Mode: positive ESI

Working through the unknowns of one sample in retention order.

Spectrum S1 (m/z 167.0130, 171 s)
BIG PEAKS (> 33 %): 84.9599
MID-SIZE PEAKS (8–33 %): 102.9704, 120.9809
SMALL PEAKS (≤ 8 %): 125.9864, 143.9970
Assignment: Reads as inorganic or metal-containing ion. Confidence 0.80.

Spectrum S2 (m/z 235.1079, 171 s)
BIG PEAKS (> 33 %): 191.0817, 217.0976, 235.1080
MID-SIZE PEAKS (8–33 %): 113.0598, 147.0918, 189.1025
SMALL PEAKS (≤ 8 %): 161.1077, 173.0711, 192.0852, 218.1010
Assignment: Tentatively 4-(2-hydroxyethyl)-6,7-dimethyl-1H-quinoxaline-2,3-dione, Cc1cc2[nH]c(=O)c(=O)n(CCO)c2cc1C (C12H14N2O3, [M+H]+). Confidence 0.56.
Candidates for C12H14N2O3 [M+H]+, with the chance of each: 4-(2-hydroxyethyl)-6,7-dimethyl-1H-quinoxaline-2,3-dione, Cc1cc2[nH]c(=O)c(=O)n(CCO)c2cc1C, p=56% | something else, p=44%
Peak formulas, by exact mass: m/z 113.0598 C6H9O2+ | m/z 147.0918 C9H11N2+ | m/z 161.1077 C10H13N2+ | m/z 173.0711 C10H9N2O+ | m/z 189.1025 C11H13N2O+ | m/z 191.0817 C10H11N2O2+ | m/z 217.0976 C12H13N2O2+ | m/z 235.1080 C12H15N2O3+ precursor

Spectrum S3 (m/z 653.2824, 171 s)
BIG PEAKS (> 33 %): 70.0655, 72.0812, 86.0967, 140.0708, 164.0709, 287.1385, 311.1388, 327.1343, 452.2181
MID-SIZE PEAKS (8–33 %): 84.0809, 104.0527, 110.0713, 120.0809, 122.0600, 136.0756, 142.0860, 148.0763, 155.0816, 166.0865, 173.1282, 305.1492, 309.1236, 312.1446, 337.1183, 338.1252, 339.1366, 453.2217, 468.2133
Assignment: Ranked ion formulas (unconfirmed): C36H40F3N2O6+ (97% of fragment height). Low-mass fragments fit 155.0816 C7H11N2O2+, 140.0708 C7H10NO2+, 122.0600 C7H8NO+, 120.0809 C8H10N+, 110.0713 C5H8N3+, 86.0967 C5H12N+, 84.0809 C5H10N+, 72.0812 C4H10N+, 70.0655 C4H8N+.

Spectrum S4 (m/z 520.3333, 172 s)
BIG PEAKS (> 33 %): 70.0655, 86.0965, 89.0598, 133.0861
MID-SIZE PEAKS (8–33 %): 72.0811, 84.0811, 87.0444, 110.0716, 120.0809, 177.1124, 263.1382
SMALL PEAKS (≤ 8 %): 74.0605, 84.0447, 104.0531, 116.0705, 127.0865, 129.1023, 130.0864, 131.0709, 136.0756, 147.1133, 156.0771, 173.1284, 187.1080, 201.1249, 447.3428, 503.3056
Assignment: Ion formula probably C22H50NO12+. Confidence 0.81.
Peak formulas, by exact mass: m/z 87.0444 C4H7O2+ | m/z 89.0598 C4H9O2+ | m/z 133.0861 C6H13O3+ | m/z 177.1124 C8H17O4+

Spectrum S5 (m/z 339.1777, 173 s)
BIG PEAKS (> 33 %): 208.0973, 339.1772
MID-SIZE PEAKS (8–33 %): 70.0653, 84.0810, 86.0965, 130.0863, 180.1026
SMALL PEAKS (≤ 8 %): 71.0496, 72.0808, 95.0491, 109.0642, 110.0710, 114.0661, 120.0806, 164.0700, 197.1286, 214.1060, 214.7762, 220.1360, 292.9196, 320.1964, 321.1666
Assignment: Ranked ion formulas (unconfirmed): C14H23N6O4+ (91% of fragment height); C13H27N2O8+ (81% of fragment height). The first would be C14H22N6O4 as [M+H]+. Under C14H23N6O4+: peaks explained: 321.1666 C14H21N6O3+, 208.0973 C11H14NO3+, 197.1286 C10H17N2O2+, 180.1026 C10H14NO2+, 164.0700 C9H10NO2+, 130.0863 C6H12NO2+, 120.0806 C8H10N+, 114.0661 C4H8N3O+, 110.0710 C5H8N3+, 109.0642 C7H9O+, 95.0491 C6H7O+, 86.0965 C5H12N+, 84.0810 C5H10N+, 72.0808 C4H10N+, 71.0496 C4H7O+, 70.0653 C4H8N+.

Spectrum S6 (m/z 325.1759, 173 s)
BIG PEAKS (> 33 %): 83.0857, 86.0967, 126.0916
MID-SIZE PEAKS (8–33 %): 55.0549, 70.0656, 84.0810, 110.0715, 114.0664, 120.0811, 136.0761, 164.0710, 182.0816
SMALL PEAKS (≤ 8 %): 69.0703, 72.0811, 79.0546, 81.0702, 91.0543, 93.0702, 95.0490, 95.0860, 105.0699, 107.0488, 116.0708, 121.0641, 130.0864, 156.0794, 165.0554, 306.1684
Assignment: Ion formula probably C16H25N2O5+. Another ion of the same compound would help confirm this. Confidence 0.72.
Peak formulas, by exact mass: m/z 55.0549 C4H7+ | m/z 70.0656 C4H8N+ | m/z 72.0811 C4H10N+ | m/z 79.0546 C6H7+ | m/z 81.0702 C6H9+ | m/z 83.0857 C6H11+ | m/z 84.0810 C5H10N+ | m/z 86.0967 C5H12N+ | m/z 93.0702 C7H9+ | m/z 105.0699 C8H9+ | m/z 107.0488 C7H7O+ | m/z 120.0811 C8H10N+ | m/z 126.0916 C7H12NO+ | m/z 130.0864 C6H12NO2+ | m/z 136.0761 C8H10NO+ | m/z 164.0710 C9H10NO2+ | m/z 165.0554 C9H9O3+ | m/z 182.0816 C9H12NO3+

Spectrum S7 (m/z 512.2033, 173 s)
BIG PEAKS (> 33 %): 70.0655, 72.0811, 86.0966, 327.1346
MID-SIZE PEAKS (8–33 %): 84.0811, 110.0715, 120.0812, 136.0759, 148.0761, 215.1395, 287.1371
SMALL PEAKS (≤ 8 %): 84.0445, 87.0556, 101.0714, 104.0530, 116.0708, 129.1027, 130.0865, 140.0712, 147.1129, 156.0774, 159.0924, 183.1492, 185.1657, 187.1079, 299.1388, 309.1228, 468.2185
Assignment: Ion formula probably C26H30N3O8+. A better scan would help confirm this. Confidence 0.74.
Peak formulas, by exact mass: m/z 70.0655 C4H8N+ | m/z 72.0811 C4H10N+ | m/z 84.0445 C4H6NO+ | m/z 84.0811 C5H10N+ | m/z 86.0966 C5H12N+ | m/z 87.0556 C3H7N2O+ | m/z 101.0714 C4H9N2O+ | m/z 110.0715 C5H8N3+ | m/z 116.0708 C5H10NO2+ | m/z 120.0812 C8H10N+ | m/z 129.1027 C6H13N2O+ | m/z 130.0865 C6H12NO2+ | m/z 136.0759 C8H10NO+ | m/z 140.0712 C7H10NO2+ | m/z 147.1129 C6H15N2O2+ | m/z 148.0761 C9H10NO+ | m/z 156.0774 C6H10N3O2+ | m/z 159.0924 C10H11N2+ | m/z 183.1492 C10H19N2O+ | m/z 185.1657 C10H21N2O+ | m/z 187.1079 C8H15N2O3+ | m/z 215.1395 C10H19N2O3+ | m/z 287.1371 C13H21NO6+• | m/z 299.1388 C17H19N2O3+ | m/z 309.1228 C18H17N2O3+ | m/z 327.1346 C18H19N2O4+

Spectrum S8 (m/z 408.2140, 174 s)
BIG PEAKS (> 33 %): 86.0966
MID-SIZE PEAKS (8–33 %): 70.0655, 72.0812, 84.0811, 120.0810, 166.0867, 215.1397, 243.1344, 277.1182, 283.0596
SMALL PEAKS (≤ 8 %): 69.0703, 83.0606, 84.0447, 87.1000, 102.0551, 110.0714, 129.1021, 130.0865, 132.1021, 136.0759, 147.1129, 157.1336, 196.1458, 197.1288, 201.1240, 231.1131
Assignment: [M+H]+ of C20H29N3O6; a weak lead is Ile-Glu-Phe, CCC(C)C(N)C(=O)NC(CCC(=O)O)C(=O)NC(Cc1ccccc1)C(=O)O or something close to it. Confidence 0.52.
Candidates for C20H29N3O6 [M+H]+, with the chance of each: Ile-Glu-Phe, CCC(C)C(N)C(=O)NC(CCC(=O)O)C(=O)NC(Cc1ccccc1)C(=O)O, p=34% | Leu-Glu-Phe, CC(C)CC(N)C(=O)NC(CCC(=O)O)C(=O)NC(Cc1ccccc1)C(=O)O, p=9% | Glu-Ile-Phe, CCC(C)C(NC(=O)C(N)CCC(=O)O)C(=O)NC(Cc1ccccc1)C(=O)O, p=4% | something else, p=53%
Peak formulas, by exact mass: m/z 69.0703 C5H9+ | m/z 70.0655 C4H8N+ | m/z 72.0812 C4H10N+ | m/z 83.0606 C4H7N2+ | m/z 84.0447 C4H6NO+ | m/z 84.0811 C5H10N+ | m/z 86.0966 C5H12N+ | m/z 110.0714 C5H8N3+ | m/z 120.0810 C8H10N+ | m/z 129.1021 C6H13N2O+ | m/z 130.0865 C6H12NO2+ | m/z 132.1021 C6H14NO2+ | m/z 147.1129 C6H15N2O2+ | m/z 157.1336 C8H17N2O+ | m/z 166.0867 C9H12NO2+ | m/z 197.1288 C10H17N2O2+ | m/z 201.1240 C9H17N2O3+ | m/z 215.1397 C10H19N2O3+ | m/z 231.1131 C13H15N2O2+ | m/z 243.1344 C11H19N2O4+ | m/z 277.1182 C14H17N2O4+

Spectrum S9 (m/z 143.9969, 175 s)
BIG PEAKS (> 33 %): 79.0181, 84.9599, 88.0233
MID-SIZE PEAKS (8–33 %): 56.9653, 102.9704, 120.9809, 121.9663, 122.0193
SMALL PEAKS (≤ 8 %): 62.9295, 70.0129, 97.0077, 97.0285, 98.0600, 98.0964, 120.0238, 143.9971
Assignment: Reads as inorganic or metal-containing ion. A better scan would help confirm this. Confidence 0.78.

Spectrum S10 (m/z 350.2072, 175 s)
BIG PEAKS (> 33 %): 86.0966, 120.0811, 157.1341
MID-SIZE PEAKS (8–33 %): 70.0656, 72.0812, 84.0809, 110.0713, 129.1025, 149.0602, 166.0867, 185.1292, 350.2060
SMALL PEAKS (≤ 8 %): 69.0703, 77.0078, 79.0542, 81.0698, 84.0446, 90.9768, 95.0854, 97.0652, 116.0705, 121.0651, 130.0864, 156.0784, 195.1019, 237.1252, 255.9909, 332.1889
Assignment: Ion C18H28N3O4+, likely [M+H]+ of C18H27N3O4; structure open. Confidence 0.96.
Candidates for C18H27N3O4 [M+H]+, with the chance of each: Ala-Ile-Phe, CCC(C)C(NC(=O)C(C)N)C(=O)NC(Cc1ccccc1)C(=O)O, p=8% | Leu-Ala-Phe, CC(C)CC(N)C(=O)NC(C)C(=O)NC(Cc1ccccc1)C(=O)O, p=5% | something else, p=87%
Peak formulas, by exact mass: m/z 70.0656 C4H8N+ | m/z 72.0812 C4H10N+ | m/z 84.0809 C5H10N+ | m/z 86.0966 C5H12N+ | m/z 110.0713 C5H8N3+ | m/z 120.0811 C8H10N+ | m/z 129.1025 C6H13N2O+ | m/z 130.0864 C6H12NO2+ | m/z 149.0602 C9H9O2+ | m/z 157.1341 C8H17N2O+ | m/z 166.0867 C9H12NO2+ | m/z 185.1292 C9H17N2O2+ | m/z 350.2060 C18H28N3O4+ precursor

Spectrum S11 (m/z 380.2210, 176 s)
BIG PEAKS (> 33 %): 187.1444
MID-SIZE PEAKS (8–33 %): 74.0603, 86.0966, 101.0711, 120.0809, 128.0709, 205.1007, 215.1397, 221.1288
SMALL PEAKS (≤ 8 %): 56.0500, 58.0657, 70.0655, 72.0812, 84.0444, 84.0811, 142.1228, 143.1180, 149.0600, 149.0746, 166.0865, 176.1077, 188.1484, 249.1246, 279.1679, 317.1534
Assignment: Ranked ion formulas (unconfirmed): C16H34N3O5S+ (84% of fragment height). Low-mass fragments fit 143.1180 C7H15N2O+, 128.0709 C6H10NO2+, 120.0809 C8H10N+, 101.0711 C4H9N2O+, 86.0966 C5H12N+, 74.0603 C3H8NO+.

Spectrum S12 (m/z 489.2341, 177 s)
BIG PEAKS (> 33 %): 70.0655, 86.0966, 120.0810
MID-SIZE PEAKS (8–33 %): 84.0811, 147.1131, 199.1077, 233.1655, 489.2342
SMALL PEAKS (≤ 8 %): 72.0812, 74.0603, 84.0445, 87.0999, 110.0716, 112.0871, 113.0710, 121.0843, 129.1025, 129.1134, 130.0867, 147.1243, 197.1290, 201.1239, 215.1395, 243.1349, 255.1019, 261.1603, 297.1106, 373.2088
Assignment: Ion C24H33N4O7+, likely [M+H]+ of C24H32N4O7; structure open. A better scan would help confirm this. Confidence 0.81.
Peak formulas, by exact mass: m/z 70.0655 C4H8N+ | m/z 72.0812 C4H10N+ | m/z 74.0603 C3H8NO+ | m/z 84.0445 C4H6NO+ | m/z 84.0811 C5H10N+ | m/z 86.0966 C5H12N+ | m/z 113.0710 C5H9N2O+ | m/z 120.0810 C8H10N+ | m/z 129.1025 C6H13N2O+ | m/z 130.0867 C6H12NO2+ | m/z 147.1131 C6H15N2O2+ | m/z 147.1243 C5H15N4O+ | m/z 197.1290 C10H17N2O2+ | m/z 199.1077 C9H15N2O3+ | m/z 201.1239 C9H17N2O3+ | m/z 215.1395 C10H19N2O3+ | m/z 233.1655 C14H21N2O+ | m/z 243.1349 C11H19N2O4+ | m/z 255.1019 C16H15O3+ | m/z 261.1603 C15H21N2O2+ | m/z 373.2088 C16H29N4O6+ | m/z 489.2342 C24H33N4O7+ precursor

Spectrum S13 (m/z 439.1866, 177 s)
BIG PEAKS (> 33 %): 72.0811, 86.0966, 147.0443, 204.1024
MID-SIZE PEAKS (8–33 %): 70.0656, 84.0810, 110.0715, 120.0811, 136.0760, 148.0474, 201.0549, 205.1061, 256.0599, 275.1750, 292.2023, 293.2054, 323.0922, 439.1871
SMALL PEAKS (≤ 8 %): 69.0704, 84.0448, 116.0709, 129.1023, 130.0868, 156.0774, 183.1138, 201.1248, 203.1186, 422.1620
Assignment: Ion C24H27N2O6+, likely [M+H]+ of C24H26N2O6; structure open. A better scan would help confirm this. Confidence 0.78.
Peak formulas, by exact mass: m/z 69.0704 C5H9+ | m/z 70.0656 C4H8N+ | m/z 72.0811 C4H10N+ | m/z 84.0448 C4H6NO+ | m/z 84.0810 C5H10N+ | m/z 86.0966 C5H12N+ | m/z 116.0709 C5H10NO2+ | m/z 120.0811 C8H10N+ | m/z 129.1023 C6H13N2O+ | m/z 130.0868 C6H12NO2+ | m/z 136.0760 C8H10NO+ | m/z 147.0443 C9H7O2+ | m/z 201.0549 C12H9O3+ | m/z 203.1186 C12H15N2O+ | m/z 204.1024 C12H14NO2+ | m/z 256.0599 C14H10NO4+ | m/z 275.1750 C16H23N2O2+ | m/z 323.0922 C19H15O5+ | m/z 422.1620 C24H24NO6+ | m/z 439.1871 C24H27N2O6+ precursor

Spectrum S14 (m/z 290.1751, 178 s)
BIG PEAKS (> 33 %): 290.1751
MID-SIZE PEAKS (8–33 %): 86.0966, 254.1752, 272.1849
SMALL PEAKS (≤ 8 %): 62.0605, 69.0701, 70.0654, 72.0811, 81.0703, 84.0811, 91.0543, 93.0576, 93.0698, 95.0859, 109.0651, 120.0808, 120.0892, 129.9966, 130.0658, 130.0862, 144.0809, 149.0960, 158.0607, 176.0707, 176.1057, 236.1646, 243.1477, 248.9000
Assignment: Ion formula probably C17H24NO3+. Confidence 0.84.
Peak formulas, by exact mass: m/z 62.0605 C2H8NO+ | m/z 69.0701 C5H9+ | m/z 70.0654 C4H8N+ | m/z 72.0811 C4H10N+ | m/z 81.0703 C6H9+ | m/z 84.0811 C5H10N+ | m/z 86.0966 C5H12N+ | m/z 91.0543 C7H7+ | m/z 93.0576 C6H7N+• | m/z 93.0698 C7H9+ | m/z 95.0859 C7H11+ | m/z 109.0651 C7H9O+ | m/z 120.0808 C8H10N+ | m/z 130.0658 C9H8N+ | m/z 130.0862 C6H12NO2+ | m/z 144.0809 C10H10N+ | m/z 149.0960 C10H13O+ | m/z 158.0607 C10H8NO+ | m/z 176.0707 C10H10NO2+ | m/z 236.1646 C14H22NO2+ | m/z 290.1751 C17H24NO3+ precursor

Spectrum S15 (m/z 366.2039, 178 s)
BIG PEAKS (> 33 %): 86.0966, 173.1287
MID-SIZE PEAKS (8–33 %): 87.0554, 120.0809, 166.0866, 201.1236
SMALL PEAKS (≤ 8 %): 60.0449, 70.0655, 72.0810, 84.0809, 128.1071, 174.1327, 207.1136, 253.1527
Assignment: [M+H]+ of C18H27N3O5; a weak lead is Ser-Leu-Phe, CC(C)CC(NC(=O)C(N)CO)C(=O)NC(Cc1ccccc1)C(=O)O or something close to it. Confidence 0.53.
Candidates for C18H27N3O5 [M+H]+, with the chance of each: Ser-Leu-Phe, CC(C)CC(NC(=O)C(N)CO)C(=O)NC(Cc1ccccc1)C(=O)O, p=26% | Ser-Ile-Phe, CCC(C)C(NC(=O)C(N)CO)C(=O)NC(Cc1ccccc1)C(=O)O, p=7% | something else, p=67%
Peak formulas, by exact mass: m/z 60.0449 C2H6NO+ | m/z 84.0809 C5H10N+ | m/z 86.0966 C5H12N+ | m/z 87.0554 C3H7N2O+ | m/z 120.0809 C8H10N+ | m/z 128.1071 C7H14NO+ | m/z 166.0866 C9H12NO2+ | m/z 173.1287 C8H17N2O2+ | m/z 201.1236 C9H17N2O3+

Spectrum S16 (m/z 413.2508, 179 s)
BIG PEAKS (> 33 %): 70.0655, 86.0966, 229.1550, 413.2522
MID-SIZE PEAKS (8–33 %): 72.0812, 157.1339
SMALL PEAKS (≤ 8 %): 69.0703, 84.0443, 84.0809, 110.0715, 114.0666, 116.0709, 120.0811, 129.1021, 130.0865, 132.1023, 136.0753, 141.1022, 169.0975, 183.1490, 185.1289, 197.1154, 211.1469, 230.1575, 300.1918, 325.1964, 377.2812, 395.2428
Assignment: Ranked ion formulas (unconfirmed): C18H33N6O5+ (91% of fragment height). The first would be C18H32N6O5 as [M+H]+. Under C18H33N6O5+: main product ions: 300.1918 C14H26N3O4+, 229.1550 C11H21N2O3+, 197.1154 C7H13N6O+, 185.1289 C9H17N2O2+, 183.1490 C10H19N2O+, 169.0975 C8H13N2O2+, 157.1339 C8H17N2O+, 136.0753 C8H10NO+, 132.1023 C6H14NO2+, 120.0811 C8H10N+, 116.0709 C5H10NO2+, 110.0715 C5H8N3+, 86.0966 C5H12N+, 84.0809 C5H10N+, 72.0812 C4H10N+, 70.0655 C4H8N+.

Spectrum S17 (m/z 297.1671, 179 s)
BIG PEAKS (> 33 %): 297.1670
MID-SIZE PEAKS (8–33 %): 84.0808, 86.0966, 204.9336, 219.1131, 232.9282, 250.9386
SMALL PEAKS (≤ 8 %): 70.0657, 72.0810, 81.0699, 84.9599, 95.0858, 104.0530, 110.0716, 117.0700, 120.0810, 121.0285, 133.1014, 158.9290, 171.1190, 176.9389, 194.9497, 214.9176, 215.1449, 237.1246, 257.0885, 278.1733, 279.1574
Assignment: Reads as inorganic or metal-containing ion. A better scan would help confirm this. Confidence 0.78.

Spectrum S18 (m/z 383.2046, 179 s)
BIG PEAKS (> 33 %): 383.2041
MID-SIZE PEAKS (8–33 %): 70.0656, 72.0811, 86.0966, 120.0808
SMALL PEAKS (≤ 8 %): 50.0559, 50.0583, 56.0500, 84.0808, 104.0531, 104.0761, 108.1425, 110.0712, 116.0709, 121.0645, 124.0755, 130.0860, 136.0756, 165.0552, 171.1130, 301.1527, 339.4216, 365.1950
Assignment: Ranked ion formulas (unconfirmed): C16H27N6O5+ (87% of fragment height). Mass differences fit H2O to 365.1950. Low-mass fragments fit 171.1130 C8H15N2O2+, 120.0808 C8H10N+, 116.0709 C5H10NO2+, 110.0712 C5H8N3+, 86.0966 C5H12N+, 84.0808 C5H10N+, 72.0811 C4H10N+, 70.0656 C4H8N+, 56.0500 C3H6N+.

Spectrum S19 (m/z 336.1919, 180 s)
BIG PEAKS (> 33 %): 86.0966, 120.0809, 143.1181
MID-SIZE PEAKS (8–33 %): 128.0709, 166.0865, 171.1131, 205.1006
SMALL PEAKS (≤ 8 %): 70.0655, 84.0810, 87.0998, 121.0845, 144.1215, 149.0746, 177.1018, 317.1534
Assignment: [M+H]+ of C17H25N3O4; a weak lead is Gly-Leu-Phe, CC(C)CC(NC(=O)CN)C(=O)NC(Cc1ccccc1)C(=O)O or something close to it. Confidence 0.51.
Candidates for C17H25N3O4 [M+H]+, with the chance of each: Gly-Leu-Phe, CC(C)CC(NC(=O)CN)C(=O)NC(Cc1ccccc1)C(=O)O, p=29% | Gly-Phe-Leu, CC(C)CC(NC(=O)C(Cc1ccccc1)NC(=O)CN)C(=O)O, p=5% | Gly-Phe-Ile, CCC(C)C(NC(=O)C(Cc1ccccc1)NC(=O)CN)C(=O)O, p=5% | Gly-Ile-Phe, CCC(C)C(NC(=O)CN)C(=O)NC(Cc1ccccc1)C(=O)O, p=5% | something else, p=56%
Peak formulas, by exact mass: m/z 70.0655 C4H8N+ | m/z 86.0966 C5H12N+ | m/z 120.0809 C8H10N+ | m/z 128.0709 C6H10NO2+ | m/z 143.1181 C7H15N2O+ | m/z 166.0865 C9H12NO2+ | m/z 171.1131 C8H15N2O2+ | m/z 205.1006 C16H13+
